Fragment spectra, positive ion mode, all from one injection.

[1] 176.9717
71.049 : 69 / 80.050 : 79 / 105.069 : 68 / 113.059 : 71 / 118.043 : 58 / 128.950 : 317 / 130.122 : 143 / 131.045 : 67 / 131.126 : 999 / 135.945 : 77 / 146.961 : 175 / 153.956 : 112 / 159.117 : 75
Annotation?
Reads as inorganic or metal-containing ion. This scan alone may not settle the call. Estimated probability 0.78. Elutes at 6.3 min.

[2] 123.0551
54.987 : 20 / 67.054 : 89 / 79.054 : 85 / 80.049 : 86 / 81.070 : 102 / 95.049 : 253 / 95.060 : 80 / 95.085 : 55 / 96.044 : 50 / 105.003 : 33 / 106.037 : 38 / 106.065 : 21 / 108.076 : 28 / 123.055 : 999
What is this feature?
Ion C6H7N2O+, likely [M+H]+ of C6H6N2O; structure open. Elutes at 6.3 min.

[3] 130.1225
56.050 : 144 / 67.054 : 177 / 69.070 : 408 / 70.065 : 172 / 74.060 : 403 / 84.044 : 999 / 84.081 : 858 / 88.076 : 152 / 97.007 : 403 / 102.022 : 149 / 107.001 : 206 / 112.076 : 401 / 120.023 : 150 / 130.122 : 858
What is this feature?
Best ion formula, uncertain: C7H16NO+. Elutes at 6.3 min.

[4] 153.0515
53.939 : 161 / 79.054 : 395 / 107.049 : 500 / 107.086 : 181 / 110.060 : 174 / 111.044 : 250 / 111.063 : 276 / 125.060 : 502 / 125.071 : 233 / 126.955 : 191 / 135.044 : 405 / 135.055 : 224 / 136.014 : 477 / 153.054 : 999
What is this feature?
Ion C8H9O3+, likely [M+H]+ of C8H8O3; structure open. Elutes at 6.3 min.

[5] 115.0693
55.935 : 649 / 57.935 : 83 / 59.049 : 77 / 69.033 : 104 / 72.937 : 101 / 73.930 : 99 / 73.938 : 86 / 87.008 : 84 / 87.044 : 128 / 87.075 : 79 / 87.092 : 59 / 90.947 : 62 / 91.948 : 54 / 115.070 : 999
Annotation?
Precursor loses CO to 87.075. Elutes at 6.3 min.

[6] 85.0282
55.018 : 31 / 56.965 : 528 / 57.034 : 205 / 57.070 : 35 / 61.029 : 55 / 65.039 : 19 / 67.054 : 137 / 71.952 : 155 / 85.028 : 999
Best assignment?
Ion C4H5O2+, likely [M+H]+ of C4H4O2; structure open. Elutes at 6.4 min.

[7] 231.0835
85.065 : 41 [C5H9O+ (loss of C3H7NaO5)] / 106.082 : 22 / 113.060 : 28 [C6H9O2+ (loss of C2H7NaO4)] / 114.913 : 22 / 130.939 : 26 / 141.001 : 60 / 142.003 : 94 / 167.031 : 327 / 185.097 : 39 / 202.998 : 28 / 231.083 : 999 [C8H16NaO6+ (precursor)]
Which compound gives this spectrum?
Ion C8H16NaO6+, likely [M+Na]+ of C8H16O6; structure open. Estimated probability 0.71. Elutes at 6.4 min.

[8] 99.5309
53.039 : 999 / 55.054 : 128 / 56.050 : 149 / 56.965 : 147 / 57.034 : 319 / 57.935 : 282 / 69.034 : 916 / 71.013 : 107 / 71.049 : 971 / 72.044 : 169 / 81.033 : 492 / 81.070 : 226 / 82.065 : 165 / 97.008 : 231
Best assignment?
Unassigned. Elutes at 6.4 min.

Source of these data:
Organism or sample type: Homo sapiens
Preparation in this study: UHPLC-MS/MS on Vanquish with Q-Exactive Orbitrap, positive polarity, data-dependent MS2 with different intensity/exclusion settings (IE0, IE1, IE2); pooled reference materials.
Run details: treatment: nonsmokers; material: urine; method: LC-MS/MS positive, data-dependent MS2 setting IE2
Project: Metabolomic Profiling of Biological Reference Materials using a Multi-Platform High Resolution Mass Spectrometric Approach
